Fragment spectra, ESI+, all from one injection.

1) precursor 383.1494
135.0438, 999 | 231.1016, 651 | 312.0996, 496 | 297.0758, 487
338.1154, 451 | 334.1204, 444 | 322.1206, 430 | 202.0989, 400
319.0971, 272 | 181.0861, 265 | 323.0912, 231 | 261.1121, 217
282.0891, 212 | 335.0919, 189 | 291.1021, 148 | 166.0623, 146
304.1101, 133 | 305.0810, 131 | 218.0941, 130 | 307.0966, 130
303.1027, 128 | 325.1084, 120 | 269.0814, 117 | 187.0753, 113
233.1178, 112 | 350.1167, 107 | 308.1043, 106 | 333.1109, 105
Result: [M+H-H2O]+ of C22H24O7; probably aschantin, COc1cc(C2OCC3C(c4ccc5c(c4)OCO5)OCC23)cc(OC)c1OC or a near isomer.
Annotated peaks: m/z 338.1154 C20H18O5+•; m/z 335.0919 C20H15O5+ (loss of C2H8O); m/z 334.1204 C21H18O4+•; m/z 333.1109 C21H17O4+ (loss of CH6O2); m/z 323.0912 C19H15O5+ (loss of C3H8O); m/z 312.0996 C18H16O5+•; m/z 308.1043 C19H16O4+•; m/z 307.0966 C19H15O4+ (loss of C3H8O2); m/z 305.0810 C19H13O4+ (loss of C3H10O2); m/z 297.0758 C17H13O5+ (loss of C5H10O); m/z 291.1021 C19H15O3+ (loss of C3H8O3); m/z 282.0891 C17H14O4+•; m/z 269.0814 C16H13O4+ (loss of C6H10O2); m/z 261.1121 C15H17O4+ (loss of C7H6O2); m/z 233.1178 C14H17O3+ (loss of C8H6O3); m/z 231.1016 C14H15O3+ (loss of C8H8O3); m/z 218.0941 C13H14O3+•; m/z 202.0989 C13H14O2+•; m/z 187.0753 C12H11O2+ (loss of C10H12O4); m/z 181.0861 C10H13O3+; m/z 166.0623 C9H10O3+•; m/z 135.0438 C8H7O2+
Structure candidates for C22H24O7 [M+H-H2O]+, most likely first: aschantin, COc1cc(C2OCC3C(c4ccc5c(c4)OCO5)OCC23)cc(OC)c1OC: 0.49; none of these: 0.51

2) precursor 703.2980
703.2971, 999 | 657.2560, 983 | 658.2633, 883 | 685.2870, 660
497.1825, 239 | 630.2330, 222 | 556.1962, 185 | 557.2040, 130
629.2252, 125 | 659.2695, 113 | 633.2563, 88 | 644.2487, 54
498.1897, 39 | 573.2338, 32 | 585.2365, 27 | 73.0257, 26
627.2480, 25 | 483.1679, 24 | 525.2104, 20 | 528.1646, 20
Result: Losses from the precursor: H2O to 685.2870. Formula candidates: C37H43N4O10+ (score 0.29, explains 96%). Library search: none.

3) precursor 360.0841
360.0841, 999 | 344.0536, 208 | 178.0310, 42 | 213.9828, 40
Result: Ion C19H15NNaO5+, likely [M+Na]+ of C19H15NO5; structure open. Another ion of the same compound would help confirm this.
Annotated peaks: m/z 360.0841 precursor; m/z 344.0536 C18H11NNaO5+ (loss of CH4)
